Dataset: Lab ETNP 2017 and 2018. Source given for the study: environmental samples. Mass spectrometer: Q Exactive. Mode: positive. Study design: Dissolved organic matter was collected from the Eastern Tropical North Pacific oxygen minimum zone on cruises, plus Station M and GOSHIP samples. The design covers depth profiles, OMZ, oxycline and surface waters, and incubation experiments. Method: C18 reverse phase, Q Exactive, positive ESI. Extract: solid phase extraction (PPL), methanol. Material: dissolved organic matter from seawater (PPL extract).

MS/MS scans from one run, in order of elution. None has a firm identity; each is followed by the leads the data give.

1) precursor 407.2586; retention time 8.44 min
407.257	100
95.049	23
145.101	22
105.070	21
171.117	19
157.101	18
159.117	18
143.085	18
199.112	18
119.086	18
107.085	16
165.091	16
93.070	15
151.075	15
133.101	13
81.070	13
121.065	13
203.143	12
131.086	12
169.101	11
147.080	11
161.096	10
Ion formula probably C27H35O3+. Estimated probability 0.84.
Peaks: 81.070 C6H9+; 93.070 C7H9+; 95.049 C6H7O+; 105.070 C8H9+; 107.085 C8H11+; 119.086 C9H11+; 121.065 C8H9O+; 131.086 C10H11+; 133.101 C10H13+; 143.085 C11H11+; 145.101 C11H13+; 147.080 C10H11O+; 151.075 C9H11O2+; 157.101 C12H13+; 159.117 C12H15+; 161.096 C11H13O+; 165.091 C10H13O2+; 169.101 C13H13+; 171.117 C13H15+; 199.112 C14H15O+; 203.143 C14H19O+; 407.257 precursor

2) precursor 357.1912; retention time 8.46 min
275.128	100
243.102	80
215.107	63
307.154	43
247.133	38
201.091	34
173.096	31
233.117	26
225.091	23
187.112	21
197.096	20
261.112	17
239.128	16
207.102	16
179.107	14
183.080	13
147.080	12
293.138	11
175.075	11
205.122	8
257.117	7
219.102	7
Likely formula C18H28O7 ([M+H]+, ion C18H29O7+). Estimated probability 0.87.
Peaks: 147.080 C10H11O+; 173.096 C12H13O+ (loss of C6H16O6); 175.075 C11H11O2+ (loss of C7H18O5); 179.107 C11H15O2+ (loss of C7H14O5); 183.080 C13H11O+ (loss of C5H18O6); 187.112 C13H15O+ (loss of C5H14O6); 205.122 C13H17O2+ (loss of C5H12O5); 207.102 C12H15O3+ (loss of C6H14O4); 225.091 C15H13O2+ (loss of C3H16O5); 239.128 C13H19O4+ (loss of C5H10O3); 243.102 C15H15O3+ (loss of C3H14O4); 247.133 C15H19O3+ (loss of C3H10O4); 257.117 C16H17O3+ (loss of C2H12O4); 261.112 C15H17O4+ (loss of C3H12O3); 275.128 C16H19O4+ (loss of C2H10O3); 293.138 C16H21O5+ (loss of C2H8O2); 307.154 C17H23O5+ (loss of CH6O2)

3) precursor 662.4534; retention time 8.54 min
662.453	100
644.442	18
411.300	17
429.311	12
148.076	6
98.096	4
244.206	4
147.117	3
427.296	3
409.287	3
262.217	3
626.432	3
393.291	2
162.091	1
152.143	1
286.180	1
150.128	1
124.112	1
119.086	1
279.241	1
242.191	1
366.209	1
Ion formula probably C40H60N3O5+. Estimated probability 0.81.
Peaks: 98.096 C6H12N+; 119.086 C9H11+; 124.112 C8H14N+; 147.117 C11H15+; 148.076 C9H10NO+; 150.128 C10H16N+; 152.143 C10H18N+; 162.091 C10H12NO+; 242.191 C17H24N+; 244.206 C17H26N+; 262.217 C17H28NO+; 286.180 C18H24NO2+; 393.291 C26H37N2O+; 411.300 C26H39N2O2+; 427.296 C26H39N2O3+; 429.311 C26H41N2O3+; 626.432 C40H56N3O3+ (loss of 2 H2O); 644.442 C40H58N3O4+ (loss of H2O); 662.453 precursor

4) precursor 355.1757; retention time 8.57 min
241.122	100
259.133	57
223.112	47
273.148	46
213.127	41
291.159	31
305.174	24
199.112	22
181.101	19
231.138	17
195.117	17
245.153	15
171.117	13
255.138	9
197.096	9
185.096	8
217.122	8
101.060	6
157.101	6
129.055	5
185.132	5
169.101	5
Likely formula C18H26O7 ([M+H]+, ion C18H27O7+). Estimated probability 0.78.
Peaks: 101.060 C5H9O2+; 129.055 C6H9O3+; 157.101 C12H13+ (loss of C6H14O7); 169.101 C13H13+ (loss of C5H14O7); 171.117 C13H15+ (loss of C5H12O7); 181.101 C14H13+ (loss of C4H14O7); 185.096 C13H13O+ (loss of C5H14O6); 185.132 C14H17+ (loss of C4H10O7); 195.117 C15H15+ (loss of C3H12O7); 213.127 C15H17O+ (loss of C3H10O6); 217.122 C14H17O2+ (loss of C4H10O5); 223.112 C16H15O+ (loss of C2H12O6); 231.138 C15H19O2+ (loss of C3H8O5); 241.122 C16H17O2+ (loss of C2H10O5); 245.153 C16H21O2+ (loss of C2H6O5); 255.138 C17H19O2+ (loss of CH8O5); 259.133 C16H19O3+ (loss of C2H8O4); 273.148 C17H21O3+ (loss of CH6O4); 291.159 C17H23O4+ (loss of CH2O2 + H2O)

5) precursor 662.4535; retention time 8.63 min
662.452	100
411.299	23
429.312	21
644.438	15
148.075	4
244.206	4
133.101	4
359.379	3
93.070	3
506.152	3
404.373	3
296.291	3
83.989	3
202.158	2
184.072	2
Ion formula probably C40H60N3O5+. This scan alone may not settle the call. Estimated probability 0.78.
Peaks: 93.070 C7H9+; 133.101 C10H13+; 148.075 C9H10NO+; 184.072 C7H10N3O3+; 202.158 C14H20N+; 244.206 C17H26N+; 404.373 C23H50NO4+; 411.299 C26H39N2O2+; 429.312 C26H41N2O3+; 662.452 precursor

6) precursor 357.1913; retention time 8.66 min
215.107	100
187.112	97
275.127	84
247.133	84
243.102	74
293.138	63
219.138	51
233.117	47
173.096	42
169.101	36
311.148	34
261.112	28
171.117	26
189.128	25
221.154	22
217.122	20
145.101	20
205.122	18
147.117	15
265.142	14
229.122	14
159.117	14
Likely formula C18H28O7 ([M+H]+, ion C18H29O7+). Estimated probability 0.84.
Peaks: 145.101 C11H13+; 147.117 C11H15+; 159.117 C12H15+ (loss of C6H14O7); 169.101 C13H13+ (loss of C5H16O7); 171.117 C13H15+ (loss of C5H14O7); 173.096 C12H13O+ (loss of C6H16O6); 187.112 C13H15O+ (loss of C5H14O6); 189.128 C13H17O+ (loss of C5H12O6); 205.122 C13H17O2+ (loss of C5H12O5); 219.138 C14H19O2+ (loss of C4H10O5); 221.154 C14H21O2+ (loss of C4H8O5); 229.122 C15H17O2+ (loss of C3H12O5); 243.102 C15H15O3+ (loss of C3H14O4); 247.133 C15H19O3+ (loss of C3H10O4); 261.112 C15H17O4+ (loss of C3H12O3); 265.142 C15H21O4+ (loss of C3H8O3); 275.127 C16H19O4+ (loss of C2H10O3); 293.138 C16H21O5+ (loss of C2H8O2); 311.148 C16H23O6+ (loss of C2H6O)

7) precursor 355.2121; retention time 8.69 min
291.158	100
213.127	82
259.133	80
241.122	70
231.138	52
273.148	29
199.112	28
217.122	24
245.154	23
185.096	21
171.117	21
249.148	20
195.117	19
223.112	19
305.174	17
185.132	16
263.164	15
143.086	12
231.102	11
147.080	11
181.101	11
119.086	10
Likely formula C19H30O6 ([M+H]+, ion C19H31O6+). Estimated probability 0.74.
Peaks: 119.086 C9H11+; 143.086 C11H11+; 147.080 C10H11O+; 171.117 C13H15+ (loss of C6H16O6); 181.101 C14H13+ (loss of C5H18O6); 185.096 C13H13O+ (loss of C6H18O5); 185.132 C14H17+ (loss of C5H14O6); 195.117 C15H15+ (loss of C4H16O6); 223.112 C16H15O+ (loss of C3H16O5); 241.122 C16H17O2+ (loss of C3H14O4); 245.154 C16H21O2+ (loss of C3H10O4); 249.148 C15H21O3+ (loss of C4H10O3); 259.133 C16H19O3+ (loss of C3H12O3); 263.164 C16H23O3+ (loss of C3H8O3); 273.148 C17H21O3+ (loss of C2H10O3); 291.158 C17H23O4+ (loss of C2H8O2); 305.174 C18H25O4+ (loss of CH6O2)

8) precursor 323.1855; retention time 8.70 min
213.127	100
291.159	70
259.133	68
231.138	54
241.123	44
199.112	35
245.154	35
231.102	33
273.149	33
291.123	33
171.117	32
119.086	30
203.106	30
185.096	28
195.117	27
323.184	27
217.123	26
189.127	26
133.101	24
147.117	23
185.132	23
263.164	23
Ion formula probably C18H27O5+. Estimated probability 0.82.
Peaks: 119.086 C9H11+; 133.101 C10H13+ (loss of C8H14O5); 147.117 C11H15+ (loss of C7H12O5); 171.117 C13H15+ (loss of C5H12O5); 185.132 C14H17+ (loss of C4H10O5); 189.127 C13H17O+ (loss of C5H10O4); 195.117 C15H15+ (loss of C3H12O5); 203.106 C13H15O2+ (loss of C5H12O3); 213.127 C15H17O+ (loss of C3H10O4); 217.123 C14H17O2+ (loss of C4H10O3); 231.138 C15H19O2+ (loss of C3H8O3); 241.123 C16H17O2+ (loss of C2H10O3); 245.154 C16H21O2+ (loss of C2H6O3); 259.133 C16H19O3+ (loss of C2H8O2); 263.164 C16H23O3+ (loss of C2H4O2); 273.149 C17H21O3+ (loss of CH6O2); 291.159 C17H23O4+ (loss of CH4O); 323.184 precursor

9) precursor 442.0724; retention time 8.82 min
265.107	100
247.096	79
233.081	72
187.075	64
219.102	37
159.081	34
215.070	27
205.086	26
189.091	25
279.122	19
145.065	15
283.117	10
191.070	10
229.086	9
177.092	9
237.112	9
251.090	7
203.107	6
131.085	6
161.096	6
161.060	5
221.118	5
Fragments with one fitting formula: 131.085 C10H11+. Ranked ion formulas (unconfirmed): C19H21ClNO7S+, score 0.39. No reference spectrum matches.

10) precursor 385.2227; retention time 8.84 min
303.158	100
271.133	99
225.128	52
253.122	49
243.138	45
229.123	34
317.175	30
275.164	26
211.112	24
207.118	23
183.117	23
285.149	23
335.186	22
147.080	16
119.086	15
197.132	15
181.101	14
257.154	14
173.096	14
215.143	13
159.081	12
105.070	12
Ion formula probably C20H33O7+. Estimated probability 0.75.
Peaks: 105.070 C8H9+; 119.086 C9H11+; 147.080 C10H11O+; 159.081 C11H11O+; 173.096 C12H13O+; 181.101 C14H13+; 183.117 C14H15+; 197.132 C15H17+ (loss of C5H16O7); 211.112 C15H15O+ (loss of C5H18O6); 253.122 C17H17O2+ (loss of C3H16O5); 257.154 C17H21O2+ (loss of C3H12O5); 271.133 C17H19O3+ (loss of C3H14O4); 275.164 C17H23O3+ (loss of C3H10O4); 285.149 C18H21O3+ (loss of C2H12O4); 303.158 C18H23O4+ (loss of C2H10O3); 317.175 C19H25O4+ (loss of CH8O3); 335.186 C19H27O5+ (loss of CH6O2)

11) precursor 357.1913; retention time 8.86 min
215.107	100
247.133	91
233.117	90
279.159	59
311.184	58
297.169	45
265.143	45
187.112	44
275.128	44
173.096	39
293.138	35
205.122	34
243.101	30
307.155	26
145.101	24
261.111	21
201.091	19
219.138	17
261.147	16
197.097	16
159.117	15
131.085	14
Likely formula C18H28O7 ([M+H]+, ion C18H29O7+). Estimated probability 0.84.
Peaks: 131.085 C10H11+; 145.101 C11H13+; 159.117 C12H15+ (loss of C6H14O7); 173.096 C12H13O+ (loss of C6H16O6); 187.112 C13H15O+ (loss of C5H14O6); 205.122 C13H17O2+ (loss of C5H12O5); 219.138 C14H19O2+ (loss of C4H10O5); 243.101 C15H15O3+ (loss of C3H14O4); 247.133 C15H19O3+ (loss of C3H10O4); 261.111 C15H17O4+ (loss of C3H12O3); 265.143 C15H21O4+ (loss of C3H8O3); 275.128 C16H19O4+ (loss of C2H10O3); 279.159 C16H23O4+ (loss of C2H6O3); 293.138 C16H21O5+ (loss of C2H8O2); 297.169 C16H25O5+ (loss of C2H4O2); 307.155 C17H23O5+ (loss of CH6O2); 311.184 C17H27O5+ (loss of CH2O2)

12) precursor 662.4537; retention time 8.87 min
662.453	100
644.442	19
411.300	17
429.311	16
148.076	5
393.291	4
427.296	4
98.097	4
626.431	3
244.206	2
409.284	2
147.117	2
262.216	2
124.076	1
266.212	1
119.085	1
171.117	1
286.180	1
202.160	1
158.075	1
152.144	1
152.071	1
Ion formula probably C40H60N3O5+. Estimated probability 0.81.
Peaks: 98.097 C6H12N+; 119.085 C9H11+; 124.076 C7H10NO+; 147.117 C11H15+; 148.076 C9H10NO+; 152.071 C8H10NO2+; 152.144 C10H18N+; 171.117 C13H15+; 202.160 C14H20N+; 244.206 C17H26N+; 262.216 C17H28NO+; 266.212 C16H28NO2+; 286.180 C18H24NO2+; 393.291 C26H37N2O+; 409.284 C26H37N2O2+; 411.300 C26H39N2O2+; 427.296 C26H39N2O3+; 429.311 C26H41N2O3+; 626.431 C40H56N3O3+ (loss of 2 H2O); 644.442 C40H58N3O4+ (loss of H2O); 662.453 precursor

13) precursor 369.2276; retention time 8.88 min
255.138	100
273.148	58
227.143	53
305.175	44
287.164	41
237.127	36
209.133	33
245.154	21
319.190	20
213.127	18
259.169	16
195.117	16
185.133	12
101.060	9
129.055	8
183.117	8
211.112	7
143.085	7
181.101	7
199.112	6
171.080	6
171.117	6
Likely formula C20H32O6 ([M+H]+, ion C20H33O6+). Estimated probability 0.82.
Peaks: 101.060 C5H9O2+; 129.055 C6H9O3+; 143.085 C11H11+; 171.080 C12H11O+ (loss of C8H22O5); 171.117 C13H15+ (loss of C7H18O6); 181.101 C14H13+ (loss of C6H20O6); 183.117 C14H15+ (loss of C6H18O6); 185.133 C14H17+ (loss of C6H16O6); 195.117 C15H15+ (loss of C5H18O6); 199.112 C14H15O+ (loss of C6H18O5); 237.127 C17H17O+ (loss of C3H16O5); 255.138 C17H19O2+ (loss of C3H14O4); 259.169 C17H23O2+ (loss of C3H10O4); 273.148 C17H21O3+ (loss of C3H12O3); 287.164 C18H23O3+ (loss of C2H10O3); 305.175 C18H25O4+ (loss of C2H8O2); 319.190 C19H27O4+ (loss of CH6O2)

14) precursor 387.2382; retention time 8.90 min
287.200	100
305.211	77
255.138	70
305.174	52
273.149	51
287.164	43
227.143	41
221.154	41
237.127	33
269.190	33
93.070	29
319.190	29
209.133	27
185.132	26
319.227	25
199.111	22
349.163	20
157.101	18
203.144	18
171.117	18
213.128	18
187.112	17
Ion formula probably C20H35O7+. Estimated probability 0.52.
Peaks: 93.070 C7H9+; 157.101 C12H13+; 171.117 C13H15+; 185.132 C14H17+; 187.112 C13H15O+; 199.111 C14H15O+ (loss of C6H20O6); 203.144 C14H19O+ (loss of C6H16O6); 209.133 C16H17+ (loss of C4H18O7); 221.154 C14H21O2+ (loss of C6H14O5); 255.138 C17H19O2+ (loss of C3H16O5); 269.190 C19H25O+ (loss of CH10O6); 273.149 C17H21O3+ (loss of C3H14O4); 287.164 C18H23O3+ (loss of C2H12O4); 287.200 C19H27O2+ (loss of CH8O5); 305.174 C18H25O4+ (loss of C2H10O3); 305.211 C19H29O3+ (loss of CH6O4); 319.190 C19H27O4+ (loss of CH8O3)

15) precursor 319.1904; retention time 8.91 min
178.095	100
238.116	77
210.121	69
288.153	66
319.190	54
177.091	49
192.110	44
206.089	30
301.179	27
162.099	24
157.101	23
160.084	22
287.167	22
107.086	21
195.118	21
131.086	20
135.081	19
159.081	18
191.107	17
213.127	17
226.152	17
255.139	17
Ion formula probably C19H27O4+.

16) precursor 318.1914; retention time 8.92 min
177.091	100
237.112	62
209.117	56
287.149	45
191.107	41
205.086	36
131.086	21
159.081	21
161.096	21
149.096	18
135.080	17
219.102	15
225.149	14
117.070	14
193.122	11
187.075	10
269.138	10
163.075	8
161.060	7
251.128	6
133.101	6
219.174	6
Likely formula C15H24O6 ([M+NH4]+, ion C15H28NO6+). Class: Fatty Acyls. Estimated probability 1.00.
Peaks: 117.070 C9H9+; 131.086 C10H11+ (loss of C5H17NO6); 133.101 C10H13+ (loss of C5H15NO6); 135.080 C9H11O+ (loss of C6H17NO5); 149.096 C10H13O+ (loss of C5H15NO5); 159.081 C11H11O+ (loss of C4H17NO5); 161.060 C10H9O2+ (loss of C5H19NO4); 161.096 C11H13O+ (loss of C4H15NO5); 163.075 C10H11O2+ (loss of C5H17NO4); 187.075 C12H11O2+ (loss of C3H17NO4); 191.107 C12H15O2+ (loss of C3H13NO4); 193.122 C12H17O2+ (loss of C3H11NO4); 205.086 C12H13O3+ (loss of C3H15NO3); 209.117 C12H17O3+ (loss of C3H11NO3); 219.102 C13H15O3+ (loss of C2H13NO3); 225.149 C13H21O3+ (loss of C2H7NO3); 237.112 C13H17O4+ (loss of C2H11NO2); 251.128 C14H19O4+ (loss of CH9NO2); 269.138 C14H21O5+ (loss of CH7NO); 287.149 C14H23O6+ (loss of CH5N)

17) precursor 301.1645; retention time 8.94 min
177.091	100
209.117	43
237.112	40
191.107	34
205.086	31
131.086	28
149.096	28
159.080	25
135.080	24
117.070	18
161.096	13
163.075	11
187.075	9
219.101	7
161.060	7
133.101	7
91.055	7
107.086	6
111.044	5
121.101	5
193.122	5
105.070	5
Likely formula C15H24O6 ([M+H]+, ion C15H25O6+). Estimated probability 0.97.
Peaks: 91.055 C7H7+; 105.070 C8H9+ (loss of C7H16O6); 107.086 C8H11+ (loss of C7H14O6); 111.044 C6H7O2+ (loss of C9H18O4); 117.070 C9H9+ (loss of C6H16O6); 121.101 C9H13+ (loss of C6H12O6); 131.086 C10H11+ (loss of C5H14O6); 133.101 C10H13+ (loss of C5H12O6); 135.080 C9H11O+ (loss of C6H14O5); 149.096 C10H13O+ (loss of C5H12O5); 159.080 C11H11O+ (loss of C4H14O5); 161.060 C10H9O2+ (loss of C5H16O4); 161.096 C11H13O+ (loss of C4H12O5); 163.075 C10H11O2+ (loss of C5H14O4); 187.075 C12H11O2+ (loss of C3H14O4); 191.107 C12H15O2+ (loss of C3H10O4); 193.122 C12H17O2+ (loss of C3H8O4); 205.086 C12H13O3+ (loss of C3H12O3); 209.117 C12H17O3+ (loss of C3H8O3); 219.101 C13H15O3+ (loss of C2H10O3); 237.112 C13H17O4+ (loss of C2H8O2)

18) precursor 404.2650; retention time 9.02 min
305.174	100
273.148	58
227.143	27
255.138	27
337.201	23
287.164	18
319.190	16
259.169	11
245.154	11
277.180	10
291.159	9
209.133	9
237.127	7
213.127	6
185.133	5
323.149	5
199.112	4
Likely formula C20H34O7 ([M+NH4]+, ion C20H38NO7+). Estimated probability 0.83.
Peaks: 185.133 C14H17+; 199.112 C14H15O+; 209.133 C16H17+ (loss of C4H21NO7); 213.127 C15H17O+ (loss of C5H21NO6); 259.169 C17H23O2+ (loss of C3H15NO5); 273.148 C17H21O3+ (loss of C3H17NO4); 277.180 C17H25O3+ (loss of C3H13NO4); 287.164 C18H23O3+ (loss of C2H15NO4); 291.159 C17H23O4+ (loss of C3H15NO3); 305.174 C18H25O4+ (loss of C2H13NO3); 319.190 C19H27O4+ (loss of CH11NO3); 337.201 C19H29O5+ (loss of CH9NO2)

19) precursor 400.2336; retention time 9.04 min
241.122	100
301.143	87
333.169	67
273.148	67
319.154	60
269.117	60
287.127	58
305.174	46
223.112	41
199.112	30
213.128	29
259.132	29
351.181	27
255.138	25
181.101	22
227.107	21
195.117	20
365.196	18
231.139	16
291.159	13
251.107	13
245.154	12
Likely formula C20H30O7 ([M+NH4]+, ion C20H34NO7+). Estimated probability 0.96.
Peaks: 181.101 C14H13+; 195.117 C15H15+; 199.112 C14H15O+; 213.128 C15H17O+ (loss of C5H17NO6); 255.138 C17H19O2+ (loss of C3H15NO5); 269.117 C17H17O3+ (loss of C3H17NO4); 273.148 C17H21O3+ (loss of C3H13NO4); 287.127 C17H19O4+ (loss of C3H15NO3); 291.159 C17H23O4+ (loss of C3H11NO3); 301.143 C18H21O4+ (loss of C2H13NO3); 305.174 C18H25O4+ (loss of C2H9NO3); 319.154 C18H23O5+ (loss of C2H11NO2); 333.169 C19H25O5+ (loss of CH9NO2); 351.181 C19H27O6+ (loss of CH7NO); 365.196 C20H29O6+ (loss of H2O + NH3)

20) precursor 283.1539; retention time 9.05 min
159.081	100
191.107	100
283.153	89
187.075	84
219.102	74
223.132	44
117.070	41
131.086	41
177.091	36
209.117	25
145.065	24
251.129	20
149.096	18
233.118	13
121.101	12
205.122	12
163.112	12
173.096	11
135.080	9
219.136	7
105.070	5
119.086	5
Ion formula C15H23O5+; adduct and structure open. Estimated probability 0.91.
Peaks: 105.070 C8H9+ (loss of C7H14O5); 117.070 C9H9+ (loss of C6H14O5); 119.086 C9H11+ (loss of C6H12O5); 121.101 C9H13+ (loss of C6H10O5); 131.086 C10H11+ (loss of C5H12O5); 135.080 C9H11O+ (loss of C6H12O4); 145.065 C10H9O+ (loss of C5H14O4); 149.096 C10H13O+ (loss of C5H10O4); 163.112 C11H15O+ (loss of C4H8O4); 173.096 C12H13O+ (loss of C3H10O4); 177.091 C11H13O2+ (loss of C4H10O3); 187.075 C12H11O2+ (loss of C3H12O3); 191.107 C12H15O2+ (loss of C3H8O3); 205.122 C13H17O2+ (loss of C2H6O3); 209.117 C12H17O3+ (loss of C3H6O2); 219.102 C13H15O3+ (loss of C2H8O2); 223.132 C13H19O3+ (loss of C2H4O2); 233.118 C14H17O3+ (loss of CH6O2); 283.153 precursor

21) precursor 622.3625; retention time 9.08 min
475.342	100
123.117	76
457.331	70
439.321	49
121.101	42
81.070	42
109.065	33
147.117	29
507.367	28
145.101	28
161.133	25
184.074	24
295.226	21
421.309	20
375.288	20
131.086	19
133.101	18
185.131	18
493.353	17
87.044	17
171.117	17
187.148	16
Likely formula C30H52O10S ([M+NH4]+, ion C30H56NO10S+). Estimated probability 0.82.
Peaks: 81.070 C6H9+; 87.044 C4H7O2+; 109.065 C7H9O+; 121.101 C9H13+; 123.117 C9H15+; 131.086 C10H11+; 133.101 C10H13+; 145.101 C11H13+; 147.117 C11H15+; 161.133 C12H17+; 171.117 C13H15+; 184.074 C9H12O4+•; 185.131 C14H17+; 187.148 C14H19+; 295.226 C18H31O3+; 421.309 C29H41O2+; 439.321 C29H43O3+ (loss of CH13NO7S); 457.331 C29H45O4+ (loss of CH11NO6S); 475.342 C29H47O5+ (loss of CH9NO5S); 493.353 C29H49O6+ (loss of CH7NO4S)

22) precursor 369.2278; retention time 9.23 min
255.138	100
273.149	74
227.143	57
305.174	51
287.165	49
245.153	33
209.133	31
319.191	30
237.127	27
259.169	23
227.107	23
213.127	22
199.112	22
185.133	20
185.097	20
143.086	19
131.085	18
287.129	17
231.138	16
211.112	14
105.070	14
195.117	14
Likely formula C20H32O6 ([M+H]+, ion C20H33O6+). Estimated probability 0.79.
Peaks: 105.070 C8H9+; 131.085 C10H11+; 143.086 C11H11+; 185.097 C13H13O+ (loss of C7H20O5); 185.133 C14H17+ (loss of C6H16O6); 195.117 C15H15+ (loss of C5H18O6); 199.112 C14H15O+ (loss of C6H18O5); 237.127 C17H17O+ (loss of C3H16O5); 255.138 C17H19O2+ (loss of C3H14O4); 259.169 C17H23O2+ (loss of C3H10O4); 273.149 C17H21O3+ (loss of C3H12O3); 287.165 C18H23O3+ (loss of C2H10O3); 305.174 C18H25O4+ (loss of C2H8O2); 319.191 C19H27O4+ (loss of CH6O2)
